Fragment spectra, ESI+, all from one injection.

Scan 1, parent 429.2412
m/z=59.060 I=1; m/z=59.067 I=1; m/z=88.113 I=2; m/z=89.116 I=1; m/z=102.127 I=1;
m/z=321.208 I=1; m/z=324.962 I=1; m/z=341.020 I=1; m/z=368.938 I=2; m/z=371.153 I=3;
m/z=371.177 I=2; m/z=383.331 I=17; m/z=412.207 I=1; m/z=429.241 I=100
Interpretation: Low-mass fragments fit 88.113 C5H14N+, 59.060 C2H7N2+. RT = 12.1 min

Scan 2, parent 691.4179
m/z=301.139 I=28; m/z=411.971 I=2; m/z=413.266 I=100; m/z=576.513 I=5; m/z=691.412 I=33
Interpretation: Best ion formula, uncertain: C40H60NaO8+. RT = 11.1 min.
Peak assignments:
  301.139 C16H22NaO4+
  691.412 precursor

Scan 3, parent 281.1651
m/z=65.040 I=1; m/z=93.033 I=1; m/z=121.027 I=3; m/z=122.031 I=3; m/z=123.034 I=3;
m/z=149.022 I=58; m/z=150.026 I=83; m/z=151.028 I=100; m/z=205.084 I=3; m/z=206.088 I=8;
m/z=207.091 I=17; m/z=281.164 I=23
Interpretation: Best ion formula, uncertain: C16H23O4+. The selected precursor is its M+2 isotope peak. RT = 11.3 min

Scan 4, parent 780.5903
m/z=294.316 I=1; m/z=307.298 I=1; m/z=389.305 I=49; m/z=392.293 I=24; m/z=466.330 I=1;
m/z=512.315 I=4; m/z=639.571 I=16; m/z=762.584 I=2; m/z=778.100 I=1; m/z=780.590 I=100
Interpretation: Tentatively the lipid PE O-40:5 (C45H82NO7P, [M+H]+). RT = 7.8 min.
Peak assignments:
  389.305 C25H41O3+
  512.315 C27H47NO6P+
  639.571 C43H75O3+
  780.590 precursor

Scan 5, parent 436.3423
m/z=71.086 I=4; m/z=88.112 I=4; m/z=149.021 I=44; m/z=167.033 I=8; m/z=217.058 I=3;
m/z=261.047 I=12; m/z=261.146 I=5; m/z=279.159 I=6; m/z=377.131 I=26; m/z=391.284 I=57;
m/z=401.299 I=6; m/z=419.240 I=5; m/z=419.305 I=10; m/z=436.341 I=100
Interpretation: Best ion formula, uncertain: C26H46NO4+. Another ion of the same compound would help confirm this. RT = 12.3 min

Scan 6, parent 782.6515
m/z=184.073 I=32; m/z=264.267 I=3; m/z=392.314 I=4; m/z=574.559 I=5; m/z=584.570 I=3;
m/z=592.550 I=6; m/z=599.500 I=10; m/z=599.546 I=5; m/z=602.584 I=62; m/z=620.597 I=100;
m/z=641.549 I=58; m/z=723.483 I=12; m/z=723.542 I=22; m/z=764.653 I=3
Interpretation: Losses from the precursor: C6H10O5 to 620.597, C6H12O6 to 602.584. RT = 7.2 min

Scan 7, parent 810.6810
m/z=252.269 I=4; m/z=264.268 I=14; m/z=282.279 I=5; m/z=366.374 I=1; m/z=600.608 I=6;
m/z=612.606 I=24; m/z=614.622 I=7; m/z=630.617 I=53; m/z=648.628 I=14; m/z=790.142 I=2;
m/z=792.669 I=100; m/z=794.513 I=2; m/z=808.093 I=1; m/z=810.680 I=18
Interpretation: Tentatively the lipid HexCer 42:2;O2 (C48H91NO8, [M+H]+). RT = 7.9 min.
Peak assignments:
  264.268 C18H34N+
  282.279 C18H36NO+
  600.608 C41H78NO+
  612.606 C42H78NO+
  614.622 C42H80NO+
  630.617 C42H80NO2+
  648.628 C42H82NO3+
  792.669 C48H90NO7+ (H2O lost)
  810.680 precursor

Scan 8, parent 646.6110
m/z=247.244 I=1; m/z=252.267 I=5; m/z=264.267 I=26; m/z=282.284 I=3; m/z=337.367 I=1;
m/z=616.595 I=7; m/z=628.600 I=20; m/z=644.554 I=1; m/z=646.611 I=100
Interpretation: Tentatively the lipid Cer 42:3;O2 (C42H79NO3, [M+H]+). RT = 7.8 min.
Peak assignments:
  252.267 C17H34N+
  264.267 C18H34N+
  628.600 C42H78NO2+ (H2O lost)
  646.611 precursor

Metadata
Source: Mus musculus
Study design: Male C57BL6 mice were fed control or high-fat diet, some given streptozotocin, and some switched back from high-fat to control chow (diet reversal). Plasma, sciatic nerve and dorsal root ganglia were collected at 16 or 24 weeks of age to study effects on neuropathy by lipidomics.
Material: sciatic nerve
Strain: C57BL/6
Time: 24 weeks of age
Treatment: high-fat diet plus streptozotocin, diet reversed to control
Title: Metabolomics Workbench ST000676 - GNPS - Effect of high fat diet and streptozotocin treatment on neuropathy
Accession: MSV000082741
